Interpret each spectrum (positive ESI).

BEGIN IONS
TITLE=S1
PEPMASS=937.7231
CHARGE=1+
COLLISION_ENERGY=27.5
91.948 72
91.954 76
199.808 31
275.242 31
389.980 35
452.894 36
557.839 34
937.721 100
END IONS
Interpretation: Best ion formula, uncertain: C60H98NaO6+. This ion alone may not settle the call. Much of the strong signal is not assigned to this ion. tR 1184 s.

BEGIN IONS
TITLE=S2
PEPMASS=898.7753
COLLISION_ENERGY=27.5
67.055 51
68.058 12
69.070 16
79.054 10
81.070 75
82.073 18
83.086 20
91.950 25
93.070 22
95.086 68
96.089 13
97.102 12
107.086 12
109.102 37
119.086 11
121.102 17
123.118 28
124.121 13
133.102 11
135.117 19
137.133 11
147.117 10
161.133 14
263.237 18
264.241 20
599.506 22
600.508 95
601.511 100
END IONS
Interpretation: Ion formula C57H102NO6+; adduct and structure open. Likely class: Glycerolipids. What was isolated is the M+2 isotope of that ion. Estimated probability 0.98. tR 1188 s.

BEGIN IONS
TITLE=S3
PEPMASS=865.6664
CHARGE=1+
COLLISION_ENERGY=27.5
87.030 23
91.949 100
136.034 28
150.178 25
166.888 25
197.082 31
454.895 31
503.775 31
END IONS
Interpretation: Ion formula C53H94KO6+; adduct and structure open. This ion alone may not settle the call. Much of the strong signal is not assigned to this ion. tR 1188 s.

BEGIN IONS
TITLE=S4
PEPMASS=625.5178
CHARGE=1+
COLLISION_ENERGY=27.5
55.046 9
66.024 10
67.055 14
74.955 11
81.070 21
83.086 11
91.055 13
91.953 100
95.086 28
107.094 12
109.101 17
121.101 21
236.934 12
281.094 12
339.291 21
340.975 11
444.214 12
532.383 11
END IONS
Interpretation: Ion formula C41H69O4+; adduct and structure open. A better scan would help confirm this. Much of the strong signal is not assigned to this ion. tR 1189 s.

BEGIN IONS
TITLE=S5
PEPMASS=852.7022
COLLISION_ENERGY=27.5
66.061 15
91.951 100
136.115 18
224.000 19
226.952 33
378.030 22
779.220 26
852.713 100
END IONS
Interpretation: Best ion formula, uncertain: C52H95NNaO6+. This ion alone may not settle the call. Much of the strong signal is not assigned to this ion. tR 1185 s.

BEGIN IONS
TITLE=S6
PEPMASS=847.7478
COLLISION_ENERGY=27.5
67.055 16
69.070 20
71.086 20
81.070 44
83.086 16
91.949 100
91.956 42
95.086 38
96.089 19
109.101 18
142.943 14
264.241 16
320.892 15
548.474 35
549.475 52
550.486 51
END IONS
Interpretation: Ion formula C52H99N2O6+; adduct and structure open. This ion alone may not settle the call. Estimated probability 0.96. tR 1188 s.
Fragment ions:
  550.486 C34H64NO4+
  549.475 C34H63NO4+•
  109.101 C8H13+
  95.086 C7H11+
  83.086 C6H11+
  81.070 C6H9+
  71.086 C5H11+
  69.070 C5H9+
  67.055 C5H7+

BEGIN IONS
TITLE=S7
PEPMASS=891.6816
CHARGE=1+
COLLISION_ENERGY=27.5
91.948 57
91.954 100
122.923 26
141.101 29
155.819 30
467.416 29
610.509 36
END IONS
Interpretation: Ion formula C55H96KO6+; adduct and structure open. This ion alone may not settle the call. Much of the strong signal is not assigned to this ion. tR 1188 s.

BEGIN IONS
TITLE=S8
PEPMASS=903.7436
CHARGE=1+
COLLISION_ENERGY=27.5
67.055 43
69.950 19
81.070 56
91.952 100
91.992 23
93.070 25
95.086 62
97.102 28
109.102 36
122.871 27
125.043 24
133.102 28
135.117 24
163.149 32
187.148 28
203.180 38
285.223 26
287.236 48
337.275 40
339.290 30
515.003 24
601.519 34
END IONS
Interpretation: Best ion formula, uncertain: C59H99O6+. A better scan would help confirm this. Estimated probability 0.90. tR 1185 s.
Fragment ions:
  601.519 C39H69O4+
  339.290 C21H39O3+
  337.275 C21H37O3+
  287.236 C20H31O+
  285.223 C20H29O+
  203.180 C15H23+
  187.148 C14H19+
  163.149 C12H19+
  135.117 C10H15+
  133.102 C10H13+
  109.102 C8H13+
  97.102 C7H13+
  95.086 C7H11+
  93.070 C7H9+
  81.070 C6H9+
  67.055 C5H7+

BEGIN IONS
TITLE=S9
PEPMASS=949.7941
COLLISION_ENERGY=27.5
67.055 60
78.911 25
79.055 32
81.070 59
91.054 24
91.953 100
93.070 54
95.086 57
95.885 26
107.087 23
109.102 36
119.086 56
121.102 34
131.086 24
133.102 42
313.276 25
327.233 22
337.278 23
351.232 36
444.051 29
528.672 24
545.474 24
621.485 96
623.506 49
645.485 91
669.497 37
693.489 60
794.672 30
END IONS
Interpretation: Ion formula C60H105N2O6+; adduct and structure open. This ion alone may not settle the call. Estimated probability 0.97. The spectrum may be mixed. tR 1188 s.
Fragment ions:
  794.672 C51H88NO5+
  669.497 C41H67NO6+•
  645.485 C38H65N2O6+
  623.506 C41H67O4+
  545.474 C39H61O+
  351.232 C24H31O2+
  337.278 C24H35N+•
  327.233 C22H31O2+
  313.276 C19H37O3+
  133.102 C10H13+
  131.086 C10H11+
  121.102 C9H13+
  119.086 C9H11+
  109.102 C8H13+
  107.087 C8H11+
  95.086 C7H11+
  93.070 C7H9+
  91.054 C7H7+
  81.070 C6H9+
  79.055 C6H7+
  67.055 C5H7+

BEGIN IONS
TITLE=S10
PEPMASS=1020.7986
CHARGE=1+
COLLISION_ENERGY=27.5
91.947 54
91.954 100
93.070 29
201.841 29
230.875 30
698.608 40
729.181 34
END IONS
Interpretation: Ion formula C67H106NO6+; adduct and structure open. A better scan would help confirm this. Much of the strong signal is not assigned to this ion. tR 1183 s.

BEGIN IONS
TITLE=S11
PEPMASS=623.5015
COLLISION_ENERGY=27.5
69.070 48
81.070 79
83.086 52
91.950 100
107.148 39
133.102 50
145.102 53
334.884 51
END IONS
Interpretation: Ion formula C41H67O4+; adduct and structure open. Likely class: Glycerolipids. A better scan would help confirm this. Estimated probability 0.95. tR 1191 s.
Fragment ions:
  145.102 C11H13+
  133.102 C10H13+
  83.086 C6H11+
  81.070 C6H9+
  69.070 C5H9+

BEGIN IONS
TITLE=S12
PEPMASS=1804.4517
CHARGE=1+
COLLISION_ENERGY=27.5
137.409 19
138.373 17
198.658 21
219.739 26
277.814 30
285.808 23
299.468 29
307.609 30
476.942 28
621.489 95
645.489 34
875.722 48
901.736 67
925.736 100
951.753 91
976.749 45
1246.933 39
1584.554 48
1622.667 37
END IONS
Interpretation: Best ion formula, uncertain: C116H196NaO12+. This ion alone may not settle the call. Much of the strong signal is not assigned to this ion. tR 1188 s.

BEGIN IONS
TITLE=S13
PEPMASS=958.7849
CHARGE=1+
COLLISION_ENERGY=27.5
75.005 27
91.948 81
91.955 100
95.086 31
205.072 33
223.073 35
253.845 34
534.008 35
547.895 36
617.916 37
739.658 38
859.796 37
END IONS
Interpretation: Best ion formula, uncertain: C62H104NO6+. A better scan would help confirm this. Much of the strong signal is not assigned to this ion. tR 1183 s.

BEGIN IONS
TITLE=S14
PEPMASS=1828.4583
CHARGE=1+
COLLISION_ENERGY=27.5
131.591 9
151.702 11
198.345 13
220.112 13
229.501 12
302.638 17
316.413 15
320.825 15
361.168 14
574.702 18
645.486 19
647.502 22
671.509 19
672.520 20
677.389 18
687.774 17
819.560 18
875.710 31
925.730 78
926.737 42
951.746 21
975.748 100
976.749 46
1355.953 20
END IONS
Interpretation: Best ion formula, uncertain: C118H196NaO12+. This ion alone may not settle the call. Much of the strong signal is not assigned to this ion. tR 1187 s.

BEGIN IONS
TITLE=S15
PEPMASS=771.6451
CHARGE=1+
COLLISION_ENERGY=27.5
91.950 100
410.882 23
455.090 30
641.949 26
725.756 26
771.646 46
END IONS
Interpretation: Ion formula C47H88NaO6+; adduct and structure open. This ion alone may not settle the call. Much of the strong signal is not assigned to this ion. tR 1190 s.

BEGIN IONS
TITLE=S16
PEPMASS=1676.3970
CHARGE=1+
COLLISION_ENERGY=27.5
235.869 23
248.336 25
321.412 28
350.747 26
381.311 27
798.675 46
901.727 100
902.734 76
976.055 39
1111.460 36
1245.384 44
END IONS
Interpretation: Ion formula C106H188NaO12+; adduct and structure open. This ion alone may not settle the call. Much of the strong signal is not assigned to this ion. tR 1191 s.

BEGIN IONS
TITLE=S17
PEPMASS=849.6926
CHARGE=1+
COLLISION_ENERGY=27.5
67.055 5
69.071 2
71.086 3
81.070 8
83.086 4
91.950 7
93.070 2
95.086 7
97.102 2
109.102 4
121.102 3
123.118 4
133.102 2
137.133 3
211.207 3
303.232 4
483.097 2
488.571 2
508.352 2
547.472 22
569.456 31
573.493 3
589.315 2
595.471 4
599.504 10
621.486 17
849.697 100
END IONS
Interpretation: Best ion formula, uncertain: C53H94NaO6+. tR 1185 s.
Fragment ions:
  849.697 C53H94NaO6+ (precursor)
  621.486 C39H66NaO4+
  573.493 C37H65O4+
  211.207 C14H27O+
  137.133 C10H17+
  133.102 C10H13+
  123.118 C9H15+
  121.102 C9H13+
  109.102 C8H13+
  97.102 C7H13+
  95.086 C7H11+
  93.070 C7H9+
  83.086 C6H11+
  81.070 C6H9+
  71.086 C5H11+
  69.071 C5H9+
  67.055 C5H7+

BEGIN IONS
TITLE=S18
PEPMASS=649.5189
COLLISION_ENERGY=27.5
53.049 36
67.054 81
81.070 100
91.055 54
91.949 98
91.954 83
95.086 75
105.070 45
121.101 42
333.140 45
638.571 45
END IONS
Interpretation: C43H69O4+; most likely C43H70O5 as [M+H-H2O]+. No structure assigned. Likely class: Glycerolipids. A better scan would help confirm this. Estimated probability 0.82. tR 1189 s.
Fragment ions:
  121.101 C9H13+
  105.070 C8H9+
  95.086 C7H11+
  91.055 C7H7+
  81.070 C6H9+
  67.054 C5H7+

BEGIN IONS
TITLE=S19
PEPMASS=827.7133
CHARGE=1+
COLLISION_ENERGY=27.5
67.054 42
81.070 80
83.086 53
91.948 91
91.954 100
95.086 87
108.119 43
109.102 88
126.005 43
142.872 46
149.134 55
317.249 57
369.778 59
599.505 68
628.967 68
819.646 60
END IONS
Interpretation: Best ion formula, uncertain: C53H95O6+. This ion alone may not settle the call. Much of the strong signal is not assigned to this ion. tR 1191 s.

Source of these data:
MS platform: Thermo Q Exactive Orbitrap
Run type: pooled QC
Sample: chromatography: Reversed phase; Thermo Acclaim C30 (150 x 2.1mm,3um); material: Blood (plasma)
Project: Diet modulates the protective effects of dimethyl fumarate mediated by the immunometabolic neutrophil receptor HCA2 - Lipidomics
